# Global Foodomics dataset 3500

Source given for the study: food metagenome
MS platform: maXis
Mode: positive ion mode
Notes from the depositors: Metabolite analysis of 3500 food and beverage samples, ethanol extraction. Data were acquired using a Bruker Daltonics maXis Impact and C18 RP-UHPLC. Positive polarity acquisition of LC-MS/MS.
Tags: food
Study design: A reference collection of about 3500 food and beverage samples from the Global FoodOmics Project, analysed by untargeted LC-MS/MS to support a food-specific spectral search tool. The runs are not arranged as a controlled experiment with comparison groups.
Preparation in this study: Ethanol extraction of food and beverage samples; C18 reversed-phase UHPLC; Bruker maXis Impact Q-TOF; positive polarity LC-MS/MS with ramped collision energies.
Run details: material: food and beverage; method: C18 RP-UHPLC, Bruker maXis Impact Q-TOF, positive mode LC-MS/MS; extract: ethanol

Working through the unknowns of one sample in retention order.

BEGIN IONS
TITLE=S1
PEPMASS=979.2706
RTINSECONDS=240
127.0384 4 C6H7O3+
145.0294 2
177.0547 100 C10H9O3+
178.0577 10
195.0654 6 C10H11O4+
321.0966 21 C16H17O7+
322.0994 4
339.1078 66 C16H19O8+
340.1104 13
347.0769 60 C17H15O8+
348.0794 13
END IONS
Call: Ion C44H51O25+, likely [M+H]+ of C44H50O25; structure open. (p = 0.99).
Possible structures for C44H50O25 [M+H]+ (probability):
  COc1cc(C=CC(=O)OC2C(OCC3OC(Oc4c(-c5ccc(O)c(OC)c5)oc5cc(O)c(OC)c(O)c5c4=O)C(OC4OCC(O)(CO)C4O)C(O)C3O)OC(CO)C(O)C2O)ccc1O (18%)
  not listed (82%)

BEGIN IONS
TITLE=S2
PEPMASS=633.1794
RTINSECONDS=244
85.0288 2 C4H5O2+
129.0554 2 C6H9O3+
147.0641 1
153.0181 4 C7H5O4+
171.0322 1
177.0557 2 C10H9O3+
195.0276 1
203.0196 1
219.0173 1
237.0323 1
253.0495 1
303.0868 26 C16H15O6+
304.0895 7
305.0934 2
316.0715 1
325.0710 4 C18H13O6+
328.0522 1
331.1002 10 C12H20NaO9+
332.1027 1
340.0738 1
359.0452 3
369.1042 1
377.0562 5 C10H17O15+
378.0554 1
395.0658 4
401.0765 1
419.0644 2
476.1152 8
477.1151 1
483.1114 5
484.1144 1
485.0849 1
487.1221 1 C22H24NaO11+
503.0826 3
521.0940 2 C23H21O14+
633.1796 100 C28H34NaO15+ precursor
END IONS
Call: [M+Na]+ of C28H34O15; probably Neohesperidin, COc1ccc(C2CC(=O)c3c(O)cc(OC4OC(CO)C(O)C(O)C4OC4OC(C)C(O)C(O)C4O)cc3O2)cc1O or a near isomer. (p = 0.88).
Possible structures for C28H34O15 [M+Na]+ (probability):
  Neohesperidin, COc1ccc(C2CC(=O)c3c(O)cc(OC4OC(CO)C(O)C(O)C4OC4OC(C)C(O)C(O)C4O)cc3O2)cc1O (8%)
  Hesperidin, COc1ccc(C2CC(=O)c3c(O)cc(OC4OC(COC5OC(C)C(O)C(O)C5O)C(O)C(O)C4O)cc3O2)cc1O (6%)
  COc1cc(C2CC(=O)c3c(O)cc(OC4OC(CO)C(O)C(O)C4OC4OC(C)C(O)C(O)C4O)cc3O2)ccc1O (6%)
  COc1ccc(C=CC(=O)c2c(O)cc(OC3OC(CO)C(O)C(O)C3OC3OC(C)C(O)C(O)C3O)cc2O)cc1O (6%)
  Clematin, COc1cc(C2CC(=O)c3c(O)cc(OC4OC(COC5OC(C)C(O)C(O)C5O)C(O)C(O)C4O)cc3O2)ccc1O (4%)
  not listed (70%)

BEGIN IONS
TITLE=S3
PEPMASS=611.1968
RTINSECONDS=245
85.0293 5 C4H5O2+
129.0547 5 C6H9O3+
153.0182 14 C7H5O4+
177.0544 8 C10H9O3+
179.0338 2
195.0287 5 C9H7O5+
263.0547 5 C13H11O6+
301.0716 3
303.0861 100 C16H15O6+
304.0897 18
305.0929 2
345.0965 2
END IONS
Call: [M+H]+ of C28H34O15; a weak lead is Hesperidin, COc1ccc(C2CC(=O)c3c(O)cc(OC4OC(COC5OC(C)C(O)C(O)C5O)C(O)C(O)C4O)cc3O2)cc1O or something close to it. (p = 0.52).
Possible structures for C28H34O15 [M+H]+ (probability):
  Hesperidin, COc1ccc(C2CC(=O)c3c(O)cc(OC4OC(COC5OC(C)C(O)C(O)C5O)C(O)C(O)C4O)cc3O2)cc1O (52%)
  Neohesperidin, COc1ccc(C2CC(=O)c3c(O)cc(OC4OC(CO)C(O)C(O)C4OC4OC(C)C(O)C(O)C4O)cc3O2)cc1O (15%)
  not listed (33%)

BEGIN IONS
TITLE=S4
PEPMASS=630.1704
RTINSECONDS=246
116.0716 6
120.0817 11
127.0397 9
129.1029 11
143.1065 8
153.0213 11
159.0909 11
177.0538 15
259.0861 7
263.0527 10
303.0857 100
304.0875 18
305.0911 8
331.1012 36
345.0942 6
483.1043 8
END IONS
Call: Small ions: 129.1029 C6H13N2O+, 127.0397 C6H7O3+, 120.0817 C8H10N+. No confident formula. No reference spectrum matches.

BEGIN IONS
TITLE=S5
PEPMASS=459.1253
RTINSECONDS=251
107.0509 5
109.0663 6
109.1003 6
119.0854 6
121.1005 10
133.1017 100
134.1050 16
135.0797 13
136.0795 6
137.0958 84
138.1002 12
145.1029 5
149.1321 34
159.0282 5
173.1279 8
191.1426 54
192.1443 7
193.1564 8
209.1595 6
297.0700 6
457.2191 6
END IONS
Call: Small ions: 149.1321 C11H17+, 133.1017 C10H13+, 121.1005 C9H13+, 119.0854 C9H11+. No confident formula. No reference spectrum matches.

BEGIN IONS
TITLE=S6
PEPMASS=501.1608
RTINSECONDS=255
127.0394 3
145.0280 16 C9H5O2+
177.0543 100 C10H9O3+
178.0578 11
195.0648 5 C10H11O4+
321.0977 2
END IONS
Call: Ion C22H29O13+, likely [M+H-H2O]+ of C22H30O14; structure open. (p = 0.88).
Possible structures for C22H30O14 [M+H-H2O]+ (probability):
  Sibiricose A5, COc1cc(C=CC(=O)OC2C(O)C(CO)OC2(CO)OC2OC(CO)C(O)C(O)C2O)ccc1O (8%)
  Arillatose B, COc1cc(C=CC(=O)OCC2OC(OC3(CO)OC(CO)C(O)C3O)C(O)C(O)C2O)ccc1O (6%)
  not listed (86%)

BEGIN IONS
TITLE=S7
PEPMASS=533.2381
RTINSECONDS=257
95.0130 11 C5H3O2+
133.0646 13 C9H9O+
145.0655 11 C10H9O+
147.0806 12 C10H11O+
161.0598 100 C10H9O2+
161.0952 11
162.0639 12
175.0759 18 C11H11O2+
187.0762 17 C12H11O2+
187.1105 14
197.0953 14 C14H13O+
199.1111 13 C14H15O+
201.1272 10 C14H17O+
205.0481 16
207.0641 23
211.1088 11
215.1063 12 C14H15O2+
225.0923 13 C15H13O2+
227.1061 12 C15H15O2+
243.1003 23
249.1256 14
255.1376 10 C17H19O2+
279.1393 10 C19H19O2+
339.1942 16 C22H27O3+
349.1794 20 C23H25O3+
351.1969 13 C23H27O3+
363.1946 12 C24H27O3+
367.1920 23 C23H27O4+
369.2064 25 C23H29O4+
385.1995 11 C23H29O5+
391.1883 12
409.2008 17 C25H29O5+
411.2185 12 C25H31O5+
413.1964 12 C24H29O6+
437.1970 11 C26H29O6+ (loss of C2H8O4)
515.2244 14
END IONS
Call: [M+H]+ of C28H36O10; a weak lead is Nomilinic acid, CC(=O)OC(CC(=O)O)C1(C)C(C(C)(C)O)CC(=O)C2(C)C1CCC1(C)C(c3ccoc3)OC(=O)C3OC312 or something close to it. (p = 0.51).
Possible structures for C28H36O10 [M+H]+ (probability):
  Nomilinic acid, CC(=O)OC(CC(=O)O)C1(C)C(C(C)(C)O)CC(=O)C2(C)C1CCC1(C)C(c3ccoc3)OC(=O)C3OC312 (47%)
  CC(=O)OC(C)(C)C1C(=O)CC2(C)C(CCC3(C)C(c4ccoc4)OC(=O)C4OC432)C1(C)C(O)CC(=O)O (6%)
  CC(=O)OC1CC2C(C)(C)OC(=O)CC(O)C2(C)C2C(O)CC3(C)C(c4ccoc4)OC(=O)C4OC43C12C (5%)
  not listed (42%)

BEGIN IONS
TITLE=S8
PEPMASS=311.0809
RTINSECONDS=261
92.0502 18 C6H6N+ from *c1ccc(N)cc1
108.0446 35 C6H6NO+
109.0478 2
110.0596 2
125.0583 2
127.0506 3
141.0538 4
154.0608 10 C6H8N3O2+ from *Nc1cc(OC)nc(OC)n1
155.0690 7
156.0112 40 C6H6NO2S+ from *S(=O)(=O)c1ccc(N)cc1
156.0768 100 C6H10N3O2+ from *Nc1cc(OC)nc(OC)n1
157.0140 3
157.0791 6
173.0587 8
218.0231 8 C6H8N3O4S+ from *S(=O)(=O)Nc1cc(OC)nc(OC)n1
230.0795 5
245.1031 11 C12H13N4O2+ (loss of H2O2S)
311.0805 22 C12H15N4O4S+ precursor
END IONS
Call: [M+H]+ of C12H14N4O4S, probably Sulfadimethoxine, COc1cc(NS(=O)(=O)c2ccc(N)cc2)nc(OC)n1. (p = 0.79).
Possible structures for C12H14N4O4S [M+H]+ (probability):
  Sulfadimethoxine, COc1cc(NS(=O)(=O)c2ccc(N)cc2)nc(OC)n1 (79%)
  sulphamoprine, COc1cc(OC)nc(NS(=O)(=O)c2ccc(N)cc2)n1 (9%)
  Sulfadoxine, COc1ncnc(NS(=O)(=O)c2ccc(N)cc2)c1OC (5%)
  not listed (7%)

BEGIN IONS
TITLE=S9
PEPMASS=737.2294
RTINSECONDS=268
127.0396 3
175.0397 11 C10H7O3+
207.0652 100 C11H11O4+
208.0689 12
225.0748 3
291.0880 2
351.1074 9 C17H19O8+
369.1198 11 C17H21O9+
END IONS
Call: Ion C34H41O18+, likely [M+H-H2O]+ of C34H42O19; structure open. Class: Cinnamic acids and derivatives. (p = 0.95).
Possible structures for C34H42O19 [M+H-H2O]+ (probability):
  1,2-Disinapoylgentiobiose, COc1cc(C=CC(=O)OC2OC(COC3OC(CO)C(O)C(O)C3O)C(O)C(O)C2OC(=O)C=Cc2cc(OC)c(O)c(OC)c2)cc(OC)c1O (6%)
  3',6-Disinapoylsucrose, COc1cc(C=CC(=O)OCC2OC(OC3(CO)OC(CO)C(O)C3OC(=O)C=Cc3cc(OC)c(O)c(OC)c3)C(O)C(O)C2O)cc(OC)c1O (6%)
  COc1cc(C=CC(=O)OCC2OC(CO)(OC3OC(CO)C(O)C(OC(=O)C=Cc4cc(OC)c(O)c(OC)c4)C3O)C(O)C2O)cc(OC)c1O (3%)
  not listed (85%)

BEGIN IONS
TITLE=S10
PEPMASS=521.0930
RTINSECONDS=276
330.0372 14 C16H10O8+•
331.0396 2
345.0605 100 C17H13O8+
346.0637 20
347.0666 3
521.0933 5 C23H21O14+ precursor
END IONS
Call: [M+H]+ of C23H20O14; a weak lead is COc1c(-c2ccc(OC3OC(C(=O)O)C(O)C(O)C3O)c(O)c2)oc2cc3c(c(O)c2c1=O)OCO3 or something close to it. (p = 0.51).
Possible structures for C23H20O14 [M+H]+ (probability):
  COc1c(-c2ccc(OC3OC(C(=O)O)C(O)C(O)C3O)c(O)c2)oc2cc3c(c(O)c2c1=O)OCO3 (24%)
  not listed (76%)

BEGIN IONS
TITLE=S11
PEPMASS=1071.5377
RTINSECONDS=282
127.0389 20 C6H7O3+
145.0494 60 C6H9O4+
146.0549 5
163.0595 65 C6H11O5+
164.0616 5
177.0558 6
205.0683 7
207.0650 5 C11H11O4+
241.0692 8
253.0734 4
271.0814 16 C12H15O7+
289.0909 30 C12H17O8+
307.1025 92 C12H19O9+
308.1111 14
369.1178 4 C17H21O9+
403.1178 5 C24H19O6+
435.3269 66 C30H43O2+
436.3325 20
453.3380 100 C30H45O3+
454.3387 39
455.3455 7
469.1597 11 C36H21O+
471.3500 11
565.1866 4
585.3771 65
586.3839 28
587.3905 5
END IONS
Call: Best ion formula, uncertain: C53H83O22+. (p = 0.87)

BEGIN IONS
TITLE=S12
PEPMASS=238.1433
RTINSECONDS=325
109.0639 13 C7H9O+
119.0865 8 C9H11+
121.0885 3
136.1132 29 C9H14N+
137.0971 5 C9H13O+
148.0763 21 C9H10NO+ (loss of C4H10O2)
149.0784 5
150.1273 9 C10H16N+ (loss of C3H4O3)
178.1227 100 C11H16NO+ (loss of C2H4O2)
179.1252 12
238.1437 8 C13H20NO3+ precursor
END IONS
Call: Ion C13H20NO3+, likely [M+H]+ of C13H19NO3; structure open. This scan alone may not settle the call. (p = 0.78)

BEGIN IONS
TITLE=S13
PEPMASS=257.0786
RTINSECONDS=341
105.0694 12 C8H9+
131.0017 4
133.0648 100 C9H9O+
134.0683 12
149.0090 5
END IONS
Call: [M+Na]+ of C13H14O4; best candidate, uncertain: 1'-Acetoxychavicol acetate, C=CC(OC(C)=O)c1ccc(OC(C)=O)cc1. (p = 0.62).
Possible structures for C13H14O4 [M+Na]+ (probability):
  1'-Acetoxychavicol acetate, C=CC(OC(C)=O)c1ccc(OC(C)=O)cc1 (62%)
  4-hydroxy cinnamyl alcohol diacetate, CC(=O)OCC=Cc1ccc(OC(C)=O)cc1 (5%)
  not listed (33%)

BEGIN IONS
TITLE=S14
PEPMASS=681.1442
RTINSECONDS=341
177.0553 7 C10H9O3+
260.0713 20
314.0416 6
329.0659 100 C17H13O7+
330.0684 13
622.0224 5
END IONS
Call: Ion C33H29O16+, likely [M+H]+ of C33H28O16; structure open. (p = 0.74).
Possible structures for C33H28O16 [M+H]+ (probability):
  COc1cc(C=CC(=O)OC2C(Oc3ccc(-c4oc5cc6c(c(O)c5c(=O)c4OC)OCO6)cc3)OC(C(=O)O)C(O)C2O)ccc1O (in silico) (10%)
  COc1cc(C=CC(=O)OC2C(Oc3cc4occ(-c5ccc6c(c5)OCO6)c(=O)c4c(O)c3OC)OC(C(=O)O)C(O)C2O)ccc1O (in silico) (3%)
  not listed (87%)

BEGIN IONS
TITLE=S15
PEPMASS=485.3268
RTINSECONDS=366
105.0715 5
119.0865 6 C9H11+
123.0811 16 C8H11O+
133.1006 6 C10H13+
137.0921 6
145.1023 5
149.0966 5 C10H13O+
159.1168 6 C12H15+
173.0929 5
173.1283 4
185.1307 5
187.1505 11
199.1480 5 C15H19+
203.1441 5 C14H19O+
231.1721 7
243.1734 6 C17H23O+
377.2857 5 C27H37O+
395.2805 6 C23H39O5+ (loss of C7H6)
421.3143 7
423.2860 14
423.3277 5 C29H43O2+ (loss of CH2O3)
441.2302 6
441.2998 100 C28H41O4+ (loss of C2H4O)
442.3051 32
END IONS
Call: Best ion formula, uncertain: C30H45O5+. This scan alone may not settle the call. (p = 0.69)

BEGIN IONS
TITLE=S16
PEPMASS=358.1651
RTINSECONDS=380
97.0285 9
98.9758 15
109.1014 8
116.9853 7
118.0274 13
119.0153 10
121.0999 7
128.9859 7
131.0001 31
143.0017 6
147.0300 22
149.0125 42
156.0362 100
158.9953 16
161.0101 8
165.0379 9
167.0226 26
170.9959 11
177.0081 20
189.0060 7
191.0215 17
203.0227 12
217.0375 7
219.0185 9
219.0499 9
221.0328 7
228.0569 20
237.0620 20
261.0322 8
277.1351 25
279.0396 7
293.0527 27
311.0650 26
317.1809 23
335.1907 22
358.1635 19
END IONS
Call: Small ions: 109.1014 C8H13+, 97.0285 C5H5O2+. No confident formula. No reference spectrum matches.
